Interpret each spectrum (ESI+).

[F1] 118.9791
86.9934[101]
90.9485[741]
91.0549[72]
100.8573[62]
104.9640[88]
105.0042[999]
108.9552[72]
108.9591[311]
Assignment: Reads as inorganic or metal-containing ion. Confidence 0.80. Eluted at 13.8 min.

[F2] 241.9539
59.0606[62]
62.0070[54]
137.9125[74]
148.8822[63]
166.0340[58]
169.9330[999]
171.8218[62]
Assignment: Tentative composition C7H7Cl3NO2+. Confidence 0.66. Eluted at 12.7 min.
Peak formulas, by exact mass: 169.9330 C4H3Cl3N+ (C3H4O2 lost)

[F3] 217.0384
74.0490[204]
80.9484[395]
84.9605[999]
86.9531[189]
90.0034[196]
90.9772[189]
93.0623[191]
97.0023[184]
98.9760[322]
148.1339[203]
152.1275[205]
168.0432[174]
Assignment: Reads as inorganic or metal-containing ion. A better scan would help confirm this. Confidence 0.78. Eluted at 12.0 min.

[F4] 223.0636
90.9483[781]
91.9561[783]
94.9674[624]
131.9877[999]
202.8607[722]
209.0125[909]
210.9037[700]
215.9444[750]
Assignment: Reads as iron adduct ion (FeC8H15N4+). Confidence 0.61. Eluted at 13.2 min.

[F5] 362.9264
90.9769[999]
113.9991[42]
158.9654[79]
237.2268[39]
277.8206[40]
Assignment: Reads as inorganic or metal-containing ion. Confidence 0.65. Eluted at 10.8 min.

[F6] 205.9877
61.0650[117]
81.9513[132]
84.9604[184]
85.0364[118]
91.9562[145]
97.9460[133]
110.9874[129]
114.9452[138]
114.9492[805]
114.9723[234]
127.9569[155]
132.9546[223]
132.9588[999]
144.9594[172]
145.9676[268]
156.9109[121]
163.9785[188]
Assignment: Reads as inorganic or metal-containing ion. Confidence 0.65. Eluted at 12.2 min.

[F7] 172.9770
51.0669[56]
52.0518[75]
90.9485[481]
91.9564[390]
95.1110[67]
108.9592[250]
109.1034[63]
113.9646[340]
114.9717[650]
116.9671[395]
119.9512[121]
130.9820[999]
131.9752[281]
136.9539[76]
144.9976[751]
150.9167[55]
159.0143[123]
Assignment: Reads as inorganic or metal-containing ion. Confidence 0.80. Eluted at 12.8 min.

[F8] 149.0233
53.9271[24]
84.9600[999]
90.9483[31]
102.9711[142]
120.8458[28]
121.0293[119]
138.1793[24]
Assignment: Reads as inorganic or metal-containing ion. A better scan would help confirm this. Confidence 0.78. Eluted at 13.9 min.

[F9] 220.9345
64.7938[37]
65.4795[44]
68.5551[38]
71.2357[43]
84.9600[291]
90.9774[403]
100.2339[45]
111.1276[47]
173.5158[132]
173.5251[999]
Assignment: Reads as inorganic or metal-containing ion. A better scan would help confirm this. Confidence 0.78. Eluted at 11.3 min.

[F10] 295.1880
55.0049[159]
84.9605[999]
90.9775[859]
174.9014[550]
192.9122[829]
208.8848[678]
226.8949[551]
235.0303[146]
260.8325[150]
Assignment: Reads as inorganic or metal-containing ion. Confidence 0.80. Eluted at 10.6 min.

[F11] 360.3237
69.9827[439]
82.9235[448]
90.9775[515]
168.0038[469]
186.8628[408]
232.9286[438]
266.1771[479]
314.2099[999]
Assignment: Tentative composition C22H43NNaO+. Possibly formed in the source. Some main peaks are unassigned, so the spectrum may be mixed. Eluted at 10.8 min.

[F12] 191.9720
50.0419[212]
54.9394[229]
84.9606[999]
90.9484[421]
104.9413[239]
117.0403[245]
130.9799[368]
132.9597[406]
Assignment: Reads as inorganic or metal-containing ion. Confidence 0.80. Eluted at 11.8 min.

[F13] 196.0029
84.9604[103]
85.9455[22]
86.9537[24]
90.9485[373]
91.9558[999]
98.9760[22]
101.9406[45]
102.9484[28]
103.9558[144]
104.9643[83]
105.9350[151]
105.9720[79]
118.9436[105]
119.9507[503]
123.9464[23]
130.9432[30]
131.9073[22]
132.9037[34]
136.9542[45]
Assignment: Reads as inorganic or metal-containing ion. Confidence 0.80. Eluted at 11.9 min.

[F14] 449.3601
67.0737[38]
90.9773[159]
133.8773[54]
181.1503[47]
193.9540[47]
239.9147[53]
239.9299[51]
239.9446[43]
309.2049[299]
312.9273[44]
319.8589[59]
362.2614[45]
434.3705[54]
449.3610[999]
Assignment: Ion formula C26H50NaO4+; adduct and structure open. A better scan would help confirm this. Eluted at 10.4 min.

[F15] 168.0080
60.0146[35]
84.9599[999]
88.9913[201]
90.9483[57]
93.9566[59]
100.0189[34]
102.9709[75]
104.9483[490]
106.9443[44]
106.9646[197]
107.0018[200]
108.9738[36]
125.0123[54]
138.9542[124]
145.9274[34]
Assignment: Reads as inorganic or metal-containing ion. Confidence 0.80. Eluted at 12.0 min.

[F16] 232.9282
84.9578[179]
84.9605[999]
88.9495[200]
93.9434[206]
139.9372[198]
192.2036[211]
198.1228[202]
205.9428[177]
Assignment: Reads as inorganic or metal-containing ion. Confidence 0.65. Eluted at 10.6 min.

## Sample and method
MS platform: Thermo Fusion
Material: metabolite standards
Run type: standard
Dataset: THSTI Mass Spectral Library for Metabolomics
